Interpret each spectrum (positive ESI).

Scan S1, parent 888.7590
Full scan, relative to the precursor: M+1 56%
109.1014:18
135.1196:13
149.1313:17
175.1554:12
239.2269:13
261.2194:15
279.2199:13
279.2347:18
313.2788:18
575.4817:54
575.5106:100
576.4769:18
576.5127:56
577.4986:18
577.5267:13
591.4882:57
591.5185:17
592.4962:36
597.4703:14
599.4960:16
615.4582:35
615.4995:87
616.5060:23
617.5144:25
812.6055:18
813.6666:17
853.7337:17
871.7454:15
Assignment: Best ion formula, uncertain: C55H102NO7+. Class: Glycerolipids. (p = 0.78). RT 7.4 min. Collision energy 20.
Peaks:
- m/z 109.1014 C8H13+
- m/z 149.1313 C11H17+
- m/z 261.2194 C18H29O+
- m/z 279.2199 C17H29NO2+•
- m/z 313.2788 C22H35N+•
- m/z 576.4769 C36H64O5+•
- m/z 576.5127 C37H68O4+•
- m/z 591.4882 C36H65NO5+•
- m/z 591.5185 C34H71O7+
- m/z 592.4962 C36H66NO5+
- m/z 597.4703 C35H65O7+
- m/z 615.4995 C39H67O5+
- m/z 616.5060 C39H68O5+•
- m/z 617.5144 C39H69O5+
- m/z 853.7337 C55H97O6+ (loss of H2O + NH3)
- m/z 871.7454 C55H99O7+ (loss of NH3)

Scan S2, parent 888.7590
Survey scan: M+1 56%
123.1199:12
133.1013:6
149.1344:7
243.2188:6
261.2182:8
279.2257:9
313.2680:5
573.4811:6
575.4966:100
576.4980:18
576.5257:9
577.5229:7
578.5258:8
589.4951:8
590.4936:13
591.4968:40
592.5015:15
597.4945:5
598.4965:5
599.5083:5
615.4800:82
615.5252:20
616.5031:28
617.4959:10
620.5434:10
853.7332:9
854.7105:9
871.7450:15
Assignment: Composition C55H102NO7+; not identified further. This scan alone may not settle the call. RT 7.4 min. Collision energy 20.

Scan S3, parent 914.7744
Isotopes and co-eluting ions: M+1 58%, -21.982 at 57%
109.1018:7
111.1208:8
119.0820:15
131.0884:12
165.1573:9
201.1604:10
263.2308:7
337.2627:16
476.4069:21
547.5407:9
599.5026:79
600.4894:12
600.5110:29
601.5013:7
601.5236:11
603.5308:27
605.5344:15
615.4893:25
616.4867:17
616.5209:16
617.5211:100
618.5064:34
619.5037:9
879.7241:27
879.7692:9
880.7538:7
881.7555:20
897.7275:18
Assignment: Composition C57H104NO7+; not identified further. Class: Glycerolipids. This scan alone may not settle the call. (p = 0.94). RT 7.4 min. Collision energy 20.
Peaks:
- m/z 109.1018 C8H13+
- m/z 337.2627 C20H35NO3+•
- m/z 547.5407 C37H71O2+
- m/z 599.5026 C39H67O4+
- m/z 600.5110 C39H68O4+•
- m/z 601.5013 C35H69O7+
- m/z 601.5236 C39H69O4+
- m/z 603.5308 C39H71O4+
- m/z 605.5344 C35H73O7+
- m/z 615.4893 C38H65NO5+•
- m/z 618.5064 C38H68NO5+

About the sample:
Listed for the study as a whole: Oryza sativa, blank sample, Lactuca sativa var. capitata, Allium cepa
Mass spectrometer: Waters Xevo G2 Q-Tof
This injection: bio material: MAFF:JP205306; tissue: caryopsis; cultivar: Kasalath; biomaterial provider: NARO Genebank; organism: Oryza sativa
Dataset: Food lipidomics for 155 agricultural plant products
